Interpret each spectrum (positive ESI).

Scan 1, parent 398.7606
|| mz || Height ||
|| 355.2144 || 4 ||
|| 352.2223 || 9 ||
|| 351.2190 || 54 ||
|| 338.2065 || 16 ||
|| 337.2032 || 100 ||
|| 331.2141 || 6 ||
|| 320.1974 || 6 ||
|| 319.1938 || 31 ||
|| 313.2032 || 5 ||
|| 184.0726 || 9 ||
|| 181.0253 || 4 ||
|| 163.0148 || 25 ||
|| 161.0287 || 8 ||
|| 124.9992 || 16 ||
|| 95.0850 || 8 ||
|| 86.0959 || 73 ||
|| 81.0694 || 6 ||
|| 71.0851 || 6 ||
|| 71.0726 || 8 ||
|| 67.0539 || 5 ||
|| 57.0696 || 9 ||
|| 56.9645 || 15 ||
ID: Low-mass fragments fit 95.0850 C7H11+, 86.0959 C5H12N+, 81.0694 C6H9+, 71.0851 C5H11+, 57.0696 C4H9+. It comes off at 13.6 min.

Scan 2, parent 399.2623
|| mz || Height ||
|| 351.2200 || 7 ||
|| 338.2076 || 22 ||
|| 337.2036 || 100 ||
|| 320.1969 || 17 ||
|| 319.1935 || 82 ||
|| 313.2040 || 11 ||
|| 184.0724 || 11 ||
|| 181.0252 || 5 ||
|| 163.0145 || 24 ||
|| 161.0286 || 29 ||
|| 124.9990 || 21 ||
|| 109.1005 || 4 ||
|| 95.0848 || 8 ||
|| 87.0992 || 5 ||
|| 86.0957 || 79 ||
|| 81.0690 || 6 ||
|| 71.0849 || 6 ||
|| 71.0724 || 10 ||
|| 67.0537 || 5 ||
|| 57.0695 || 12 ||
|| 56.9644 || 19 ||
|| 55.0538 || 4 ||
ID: Low-mass fragments fit 95.0848 C7H11+, 86.0957 C5H12N+, 81.0690 C6H9+, 71.0849 C5H11+, 57.0695 C4H9+. It comes off at 13.6 min.

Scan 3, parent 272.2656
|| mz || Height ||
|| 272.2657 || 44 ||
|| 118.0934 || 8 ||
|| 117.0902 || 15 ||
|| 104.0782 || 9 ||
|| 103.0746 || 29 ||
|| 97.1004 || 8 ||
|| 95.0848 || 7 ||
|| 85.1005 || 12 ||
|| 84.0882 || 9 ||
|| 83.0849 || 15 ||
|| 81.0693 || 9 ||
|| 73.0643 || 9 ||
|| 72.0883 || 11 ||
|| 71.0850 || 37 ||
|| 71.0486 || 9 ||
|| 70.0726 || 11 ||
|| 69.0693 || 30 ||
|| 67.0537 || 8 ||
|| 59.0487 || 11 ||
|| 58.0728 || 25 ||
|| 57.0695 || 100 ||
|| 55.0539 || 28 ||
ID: Ion C17H35O2+, likely [M+H]+ of C17H34O2; structure open. Likely class: Fatty Acyls. The selected precursor is its M+1 isotope peak. Estimated probability 0.92. It comes off at 13.7 min.

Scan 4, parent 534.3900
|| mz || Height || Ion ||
|| 534.3895 || 13 || C28H57NO6P+ precursor ||
|| 184.0726 || 20 || C5H15NO4P+ ||
|| 124.9992 || 7 || C2H6O4P+ ||
|| 104.1064 || 100 || C5H14NO+ ||
|| 86.0959 || 14 || C5H12N+ ||
|| 60.0804 || 5 || C3H10N+ ||
ID: Likely the lipid LPC O-20:2 (C28H56NO6P, [M+H]+). Estimated probability 0.85. It comes off at 13.8 min.

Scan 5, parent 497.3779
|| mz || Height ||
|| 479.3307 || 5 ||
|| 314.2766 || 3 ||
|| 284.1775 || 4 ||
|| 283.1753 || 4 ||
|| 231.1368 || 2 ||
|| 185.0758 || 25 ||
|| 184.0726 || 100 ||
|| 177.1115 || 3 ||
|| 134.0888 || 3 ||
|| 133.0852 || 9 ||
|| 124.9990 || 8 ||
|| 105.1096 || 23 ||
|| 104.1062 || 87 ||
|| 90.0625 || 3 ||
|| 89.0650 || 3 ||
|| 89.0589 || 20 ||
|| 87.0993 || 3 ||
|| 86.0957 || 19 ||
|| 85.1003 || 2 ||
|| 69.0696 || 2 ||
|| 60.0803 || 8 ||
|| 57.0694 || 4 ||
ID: Tentatively the lipid LPC O-17:0 (C25H54NO6P, [M+H]+). The selected precursor is its M+1 isotope peak. Estimated probability 0.53. It comes off at 13.8 min.

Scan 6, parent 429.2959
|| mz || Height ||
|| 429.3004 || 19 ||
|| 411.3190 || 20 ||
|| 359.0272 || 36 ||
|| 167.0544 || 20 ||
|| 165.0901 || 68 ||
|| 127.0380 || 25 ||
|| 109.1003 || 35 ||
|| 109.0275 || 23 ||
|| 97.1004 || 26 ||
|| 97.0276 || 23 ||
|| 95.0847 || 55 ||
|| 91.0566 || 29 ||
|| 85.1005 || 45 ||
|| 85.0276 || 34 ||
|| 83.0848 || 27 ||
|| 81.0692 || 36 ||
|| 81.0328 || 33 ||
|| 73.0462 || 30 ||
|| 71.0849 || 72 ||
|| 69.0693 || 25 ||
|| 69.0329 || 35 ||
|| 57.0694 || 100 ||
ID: Low-mass fragments fit 165.0901 C10H13O2+, 127.0380 C6H7O3+, 109.1003 C8H13+, 109.0275 C6H5O2+, 97.1004 C7H13+, 97.0276 C5H5O2+, 95.0847 C7H11+, 85.1005 C6H13+, 85.0276 C4H5O2+, 83.0848 C6H11+, 81.0692 C6H9+, 81.0328 C5H5O+, 71.0849 C5H11+, 69.0693 C5H9+, 69.0329 C4H5O+, 57.0694 C4H9+. Candidate ion formulas, none certain: C25H42NaO4+, score 0.41. It comes off at 13.8 min.

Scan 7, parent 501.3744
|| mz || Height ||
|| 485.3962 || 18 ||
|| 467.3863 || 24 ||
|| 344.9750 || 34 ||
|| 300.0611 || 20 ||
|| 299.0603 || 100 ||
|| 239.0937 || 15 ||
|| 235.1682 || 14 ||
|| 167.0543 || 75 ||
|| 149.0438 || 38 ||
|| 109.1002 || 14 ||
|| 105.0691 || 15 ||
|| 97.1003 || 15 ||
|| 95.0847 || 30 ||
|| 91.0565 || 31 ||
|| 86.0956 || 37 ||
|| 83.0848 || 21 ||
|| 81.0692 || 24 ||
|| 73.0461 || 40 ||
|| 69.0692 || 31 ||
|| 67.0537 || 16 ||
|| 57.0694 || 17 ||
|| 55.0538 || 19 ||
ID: Low-mass fragments fit 149.0438 C5H9O5+, 109.1002 C8H13+, 105.0691 C8H9+, 97.1003 C7H13+, 95.0847 C7H11+, 86.0956 C5H12N+, 83.0848 C6H11+, 81.0692 C6H9+, 69.0692 C5H9+, 67.0537 C5H7+, 57.0694 C4H9+, 55.0538 C4H7+. Often a marker: 86.0956 (leucine or isoleucine immonium); isomers are possible. It comes off at 13.9 min.

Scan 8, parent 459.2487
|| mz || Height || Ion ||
|| 361.2728 || 23 ||  ||
|| 287.2360 || 100 ||  ||
|| 269.2255 || 67 ||  ||
|| 259.2417 || 15 ||  ||
|| 203.1783 || 42 || C15H23+ ||
|| 189.1628 || 46 || C14H21+ ||
|| 185.1312 || 14 || C14H17+ ||
|| 175.1472 || 25 || C13H19+ ||
|| 173.0200 || 31 || C3H10O6P+ ||
|| 171.1157 || 15 || C13H15+ ||
|| 161.1321 || 15 || C12H17+ ||
|| 147.1161 || 17 || C11H15+ ||
|| 145.1004 || 13 || C11H13+ ||
|| 133.1004 || 30 || C10H13+ ||
|| 131.0846 || 13 || C10H11+ ||
|| 121.1001 || 18 || C9H13+ ||
|| 119.0848 || 31 || C9H11+ ||
|| 105.0690 || 14 || C8H9+ ||
|| 98.9835 || 56 || H4O4P+ ||
|| 95.0846 || 20 || C7H11+ ||
|| 93.0693 || 18 || C7H9+ ||
|| 81.0693 || 18 || C6H9+ ||
ID: Ion formula C23H40O7P+; adduct and structure open. Likely class: Glycerophospholipids. Estimated probability 0.93. It comes off at 13.9 min.

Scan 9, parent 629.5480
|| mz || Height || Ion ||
|| 629.5482 || 60 || C41H73O4+ precursor ||
|| 611.5933 || 12 ||  ||
|| 163.1470 || 19 || C12H19+ ||
|| 135.1159 || 16 || C10H15+ ||
|| 123.1160 || 19 || C9H15+ ||
|| 121.1002 || 34 || C9H13+ ||
|| 109.1003 || 46 || C8H13+ ||
|| 107.0847 || 44 || C8H11+ ||
|| 105.0691 || 16 || C8H9+ ||
|| 97.1004 || 32 || C7H13+ ||
|| 95.0847 || 98 || C7H11+ ||
|| 93.0691 || 73 || C7H9+ ||
|| 91.0535 || 26 || C7H7+ ||
|| 85.1005 || 51 || C6H13+ ||
|| 83.0849 || 32 || C6H11+ ||
|| 81.0692 || 89 || C6H9+ ||
|| 79.0535 || 49 || C6H7+ ||
|| 71.0849 || 74 || C5H11+ ||
|| 69.0693 || 42 || C5H9+ ||
|| 67.0537 || 70 || C5H7+ ||
|| 57.0694 || 100 || C4H9+ ||
|| 55.0538 || 33 || C4H7+ ||
ID: Best ion formula, uncertain: C41H73O4+. Estimated probability 0.74. It comes off at 13.9 min.

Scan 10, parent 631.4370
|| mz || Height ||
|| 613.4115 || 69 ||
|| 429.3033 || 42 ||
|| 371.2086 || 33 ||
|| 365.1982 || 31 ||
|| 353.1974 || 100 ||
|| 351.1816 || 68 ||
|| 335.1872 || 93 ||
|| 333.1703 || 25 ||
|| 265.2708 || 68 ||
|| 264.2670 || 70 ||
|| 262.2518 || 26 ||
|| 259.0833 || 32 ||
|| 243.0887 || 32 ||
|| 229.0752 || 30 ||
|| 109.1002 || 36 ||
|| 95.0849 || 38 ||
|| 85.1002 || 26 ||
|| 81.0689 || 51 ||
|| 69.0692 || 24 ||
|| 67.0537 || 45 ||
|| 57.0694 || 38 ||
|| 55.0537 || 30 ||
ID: Low-mass fragments fit 109.1002 C8H13+, 95.0849 C7H11+, 85.1002 C6H13+, 81.0689 C6H9+, 69.0692 C5H9+, 67.0537 C5H7+, 57.0694 C4H9+, 55.0537 C4H7+. It comes off at 14.0 min.

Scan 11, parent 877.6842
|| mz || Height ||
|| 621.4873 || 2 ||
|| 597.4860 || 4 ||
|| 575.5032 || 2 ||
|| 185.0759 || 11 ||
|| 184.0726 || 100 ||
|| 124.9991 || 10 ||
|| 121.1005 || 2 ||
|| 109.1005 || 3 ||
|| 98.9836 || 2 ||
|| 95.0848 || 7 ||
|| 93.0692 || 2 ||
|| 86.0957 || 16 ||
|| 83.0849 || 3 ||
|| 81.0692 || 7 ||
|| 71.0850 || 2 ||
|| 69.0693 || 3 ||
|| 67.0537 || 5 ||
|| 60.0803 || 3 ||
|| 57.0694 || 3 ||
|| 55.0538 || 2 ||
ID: Low-mass fragments fit 95.0848 C7H11+, 86.0957 C5H12N+, 81.0692 C6H9+, 67.0537 C5H7+. It comes off at 14.2 min.

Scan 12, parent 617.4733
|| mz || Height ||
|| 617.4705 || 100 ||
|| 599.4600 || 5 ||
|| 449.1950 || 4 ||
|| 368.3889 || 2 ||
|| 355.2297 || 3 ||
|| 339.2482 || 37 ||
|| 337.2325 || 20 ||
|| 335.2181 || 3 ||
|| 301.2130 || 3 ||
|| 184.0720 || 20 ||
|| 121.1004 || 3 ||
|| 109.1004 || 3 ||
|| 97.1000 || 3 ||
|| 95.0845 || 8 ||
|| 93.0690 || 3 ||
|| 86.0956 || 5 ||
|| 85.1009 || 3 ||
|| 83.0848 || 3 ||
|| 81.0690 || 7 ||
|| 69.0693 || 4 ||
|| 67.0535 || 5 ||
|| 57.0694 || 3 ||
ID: Neutral losses: H2O to 599.4600. Low-mass fragments fit 121.1004 C9H13+, 109.1004 C8H13+, 97.1000 C7H13+, 95.0845 C7H11+, 93.0690 C7H9+, 86.0956 C5H12N+, 85.1009 C6H13+, 83.0848 C6H11+, 81.0690 C6H9+, 69.0693 C5H9+, 67.0535 C5H7+, 57.0694 C4H9+. It comes off at 14.2 min.

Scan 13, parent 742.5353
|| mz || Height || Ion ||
|| 601.5195 || 44 ||  ||
|| 367.1942 || 23 ||  ||
|| 265.2520 || 6 ||  ||
|| 184.0726 || 100 || C5H15NO4P+ ||
|| 135.1161 || 7 || C10H15+ ||
|| 124.9991 || 6 || C2H6O4P+ ||
|| 123.1160 || 7 || C9H15+ ||
|| 121.1003 || 8 || C9H13+ ||
|| 109.1004 || 9 || C8H13+ ||
|| 107.0848 || 5 || C8H11+ ||
|| 104.1061 || 8 || C5H14NO+ ||
|| 97.1005 || 9 || C7H13+ ||
|| 95.0848 || 22 || C7H11+ ||
|| 93.0691 || 8 || C7H9+ ||
|| 86.0958 || 14 || C5H12N+ ||
|| 83.0849 || 9 || C6H11+ ||
|| 81.0692 || 22 || C6H9+ ||
|| 79.0535 || 6 || C6H7+ ||
|| 69.0693 || 13 || C5H9+ ||
|| 67.0537 || 19 || C5H7+ ||
|| 57.0694 || 5 || C4H9+ ||
|| 55.0538 || 7 || C4H7+ ||
ID: Ion formula C41H77NO8P+; adduct and structure open. Likely class: Glycerophospholipids. This scan alone may not settle the call. Estimated probability 0.98. It comes off at 14.2 min.

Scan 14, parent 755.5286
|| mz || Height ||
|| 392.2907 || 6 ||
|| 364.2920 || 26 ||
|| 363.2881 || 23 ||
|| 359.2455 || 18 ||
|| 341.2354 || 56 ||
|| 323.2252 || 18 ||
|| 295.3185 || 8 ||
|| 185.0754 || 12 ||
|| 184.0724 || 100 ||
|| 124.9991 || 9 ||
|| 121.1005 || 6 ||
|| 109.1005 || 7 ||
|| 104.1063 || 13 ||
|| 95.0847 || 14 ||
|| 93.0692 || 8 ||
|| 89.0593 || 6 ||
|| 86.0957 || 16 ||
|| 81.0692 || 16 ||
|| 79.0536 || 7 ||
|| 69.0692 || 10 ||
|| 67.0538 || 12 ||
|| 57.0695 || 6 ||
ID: Low-mass fragments fit 121.1005 C9H13+, 109.1005 C8H13+, 104.1063 C5H14NO+, 95.0847 C7H11+, 93.0692 C7H9+, 89.0593 C4H9O2+, 86.0957 C5H12N+, 81.0692 C6H9+, 79.0536 C6H7+, 69.0692 C5H9+, 67.0538 C5H7+, 57.0695 C4H9+. It comes off at 14.2 min.

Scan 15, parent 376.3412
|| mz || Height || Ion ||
|| 345.2093 || 10 ||  ||
|| 341.3038 || 75 ||  ||
|| 285.2777 || 9 || C18H37O2+ ||
|| 267.2672 || 23 || C18H35O+ ||
|| 137.1315 || 10 || C10H17+ ||
|| 123.1160 || 18 || C9H15+ ||
|| 111.1159 || 14 || C8H15+ ||
|| 109.1004 || 29 || C8H13+ ||
|| 99.1161 || 5 || C7H15+ ||
|| 97.1005 || 22 || C7H13+ ||
|| 95.0847 || 55 || C7H11+ ||
|| 85.1005 || 47 || C6H13+ ||
|| 83.0848 || 26 || C6H11+ ||
|| 81.0692 || 37 || C6H9+ ||
|| 75.0437 || 5 || C3H7O2+ ||
|| 72.0802 || 10 ||  ||
|| 71.0849 || 75 || C5H11+ ||
|| 69.0693 || 17 || C5H9+ ||
|| 67.0537 || 21 || C5H7+ ||
|| 57.0694 || 100 || C4H9+ ||
|| 57.0330 || 7 || C3H5O+ ||
|| 55.0537 || 9 || C4H7+ ||
ID: Tentatively the lipid MG 18:0 (C21H42O4, [M+NH4]+). Estimated probability 0.51. It comes off at 14.3 min.

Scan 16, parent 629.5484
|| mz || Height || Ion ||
|| 629.5488 || 60 || C41H73O4+ precursor ||
|| 184.0728 || 20 ||  ||
|| 163.1469 || 19 || C12H19+ ||
|| 135.1158 || 17 || C10H15+ ||
|| 123.1161 || 17 || C9H15+ ||
|| 121.1002 || 37 || C9H13+ ||
|| 109.1004 || 39 || C8H13+ ||
|| 107.0847 || 43 || C8H11+ ||
|| 105.0690 || 18 || C8H9+ ||
|| 97.1004 || 29 || C7H13+ ||
|| 95.0848 || 97 || C7H11+ ||
|| 93.0692 || 75 || C7H9+ ||
|| 91.0534 || 29 || C7H7+ ||
|| 85.1005 || 47 || C6H13+ ||
|| 83.0849 || 35 || C6H11+ ||
|| 81.0692 || 81 || C6H9+ ||
|| 79.0536 || 38 || C6H7+ ||
|| 71.0849 || 85 || C5H11+ ||
|| 69.0693 || 37 || C5H9+ ||
|| 67.0537 || 74 || C5H7+ ||
|| 57.0694 || 100 || C4H9+ ||
|| 55.0538 || 24 || C4H7+ ||
ID: Best ion formula, uncertain: C41H73O4+. Estimated probability 0.74. It comes off at 14.3 min.

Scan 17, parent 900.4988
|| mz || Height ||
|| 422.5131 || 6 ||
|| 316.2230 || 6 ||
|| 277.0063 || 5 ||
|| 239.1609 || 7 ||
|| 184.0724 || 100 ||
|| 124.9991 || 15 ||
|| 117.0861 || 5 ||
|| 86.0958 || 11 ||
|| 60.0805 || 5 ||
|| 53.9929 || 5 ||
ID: Low-mass fragments fit 86.0958 C5H12N+, 60.0805 C3H10N+. It comes off at 14.3 min.

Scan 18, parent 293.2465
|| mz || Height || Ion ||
|| 293.2484 || 9 || C19H33O2+ precursor ||
|| 149.1320 || 9 || C11H17+ ||
|| 149.0224 || 12 ||  ||
|| 137.1317 || 12 || C10H17+ ||
|| 135.1163 || 16 || C10H15+ ||
|| 133.1009 || 9 || C10H13+ ||
|| 131.0850 || 10 || C10H11+ ||
|| 123.1162 || 24 || C9H15+ ||
|| 123.0232 || 20 ||  ||
|| 121.1004 || 15 || C9H13+ ||
|| 109.1004 || 43 || C8H13+ ||
|| 107.0847 || 16 || C8H11+ ||
|| 95.0849 || 80 || C7H11+ ||
|| 93.0691 || 20 || C7H9+ ||
|| 83.0850 || 9 || C6H11+ ||
|| 81.0693 || 100 || C6H9+ ||
|| 79.0536 || 11 || C6H7+ ||
|| 71.0847 || 8 || C5H11+ ||
|| 69.0693 || 16 || C5H9+ ||
|| 67.0537 || 86 || C5H7+ ||
|| 57.0696 || 9 || C4H9+ ||
|| 55.0539 || 14 || C4H7+ ||
ID: Tentatively the lipid FA 18:3 methyl ester (C19H32O2, [M+H]+). Estimated probability 0.83. It comes off at 14.3 min.

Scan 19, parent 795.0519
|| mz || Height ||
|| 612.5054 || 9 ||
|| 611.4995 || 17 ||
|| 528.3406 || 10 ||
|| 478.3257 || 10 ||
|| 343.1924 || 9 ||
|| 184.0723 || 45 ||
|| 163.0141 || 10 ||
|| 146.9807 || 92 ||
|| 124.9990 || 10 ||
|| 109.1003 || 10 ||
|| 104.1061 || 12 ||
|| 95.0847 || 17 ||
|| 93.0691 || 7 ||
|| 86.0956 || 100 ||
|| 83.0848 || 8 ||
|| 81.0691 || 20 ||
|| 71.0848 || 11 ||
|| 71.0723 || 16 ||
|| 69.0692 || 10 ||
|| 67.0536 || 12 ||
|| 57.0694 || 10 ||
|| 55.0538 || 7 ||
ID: Low-mass fragments fit 109.1003 C8H13+, 104.1061 C5H14NO+, 95.0847 C7H11+, 93.0691 C7H9+, 86.0956 C5H12N+, 83.0848 C6H11+, 81.0691 C6H9+, 71.0848 C5H11+, 69.0692 C5H9+, 67.0536 C5H7+, 57.0694 C4H9+, 55.0538 C4H7+. It comes off at 14.4 min.

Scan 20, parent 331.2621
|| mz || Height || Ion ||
|| 331.2614 || 100 || C22H35O2+ precursor ||
|| 285.2198 || 35 || C20H29O+ ||
|| 267.2094 || 25 || C20H27+ ||
|| 201.1628 || 25 || C15H21+ ||
|| 175.1474 || 37 || C13H19+ ||
|| 161.1317 || 51 || C12H17+ ||
|| 159.1160 || 25 || C12H15+ ||
|| 147.1161 || 44 || C11H15+ ||
|| 145.1005 || 28 || C11H13+ ||
|| 135.1162 || 33 || C10H15+ ||
|| 133.1005 || 60 || C10H13+ ||
|| 121.1005 || 45 || C9H13+ ||
|| 119.0849 || 53 || C9H11+ ||
|| 109.1006 || 40 || C8H13+ ||
|| 107.0849 || 30 || C8H11+ ||
|| 105.0693 || 36 || C8H9+ ||
|| 95.0850 || 63 || C7H11+ ||
|| 93.0694 || 39 || C7H9+ ||
|| 91.0538 || 32 || C7H7+ ||
|| 81.0694 || 64 || C6H9+ ||
|| 67.0539 || 44 || C5H7+ ||
|| 57.0696 || 31 || C4H9+ ||
ID: Tentatively the lipid FA 22:4;O (C22H36O3, [M+H-H2O]+). Estimated probability 0.81. It comes off at 14.4 min.

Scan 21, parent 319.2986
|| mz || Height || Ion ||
|| 319.2987 || 29 || C22H39O+ precursor ||
|| 275.0059 || 7 ||  ||
|| 147.1165 || 7 || C11H15+ ||
|| 137.1320 || 13 || C10H17+ ||
|| 135.1158 || 13 || C10H15+ ||
|| 133.1008 || 8 || C10H13+ ||
|| 123.1162 || 18 || C9H15+ ||
|| 121.1003 || 10 || C9H13+ ||
|| 109.1004 || 52 || C8H13+ ||
|| 107.0851 || 13 || C8H11+ ||
|| 105.0694 || 11 || C8H9+ ||
|| 97.1007 || 8 || C7H13+ ||
|| 95.0849 || 96 || C7H11+ ||
|| 93.0692 || 16 || C7H9+ ||
|| 83.0848 || 15 || C6H11+ ||
|| 81.0693 || 100 || C6H9+ ||
|| 79.0539 || 10 || C6H7+ ||
|| 69.0694 || 15 || C5H9+ ||
|| 67.0537 || 73 || C5H7+ ||
|| 57.0694 || 9 || C4H9+ ||
|| 56.9644 || 27 ||  ||
|| 55.0538 || 15 || C4H7+ ||
ID: Ion C22H39O+, likely [M+H-H2O]+ of C22H40O2; structure open. Likely class: Fatty Acyls. Estimated probability 0.82. It comes off at 14.5 min.

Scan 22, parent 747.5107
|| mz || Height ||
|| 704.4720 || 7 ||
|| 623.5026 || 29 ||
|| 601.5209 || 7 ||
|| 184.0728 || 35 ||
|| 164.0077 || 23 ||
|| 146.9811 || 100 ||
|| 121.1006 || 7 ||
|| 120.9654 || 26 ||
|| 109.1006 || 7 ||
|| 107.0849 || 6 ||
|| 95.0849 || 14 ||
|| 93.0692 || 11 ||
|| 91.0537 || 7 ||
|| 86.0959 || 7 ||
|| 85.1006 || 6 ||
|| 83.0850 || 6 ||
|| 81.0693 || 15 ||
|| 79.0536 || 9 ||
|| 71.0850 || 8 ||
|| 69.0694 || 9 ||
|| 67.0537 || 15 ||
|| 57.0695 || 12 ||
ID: Best ion formula, uncertain: C41H74NNaO7P+. Likely class: Glycerophospholipids. The selected precursor is its M+1 isotope peak. Estimated probability 0.70. It comes off at 14.5 min.

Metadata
Species: Homo sapiens
Acquired on: Orbitrap Fusion Lumos
Preparation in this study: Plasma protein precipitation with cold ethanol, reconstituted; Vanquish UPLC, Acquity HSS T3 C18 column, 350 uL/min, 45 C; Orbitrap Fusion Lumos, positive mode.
Method: C18 HSS T3, positive mode
Material: plasma (NIST RM 8231 suite)
Extract: cold ethanol protein precipitation
Group: suite 2 material C
Title: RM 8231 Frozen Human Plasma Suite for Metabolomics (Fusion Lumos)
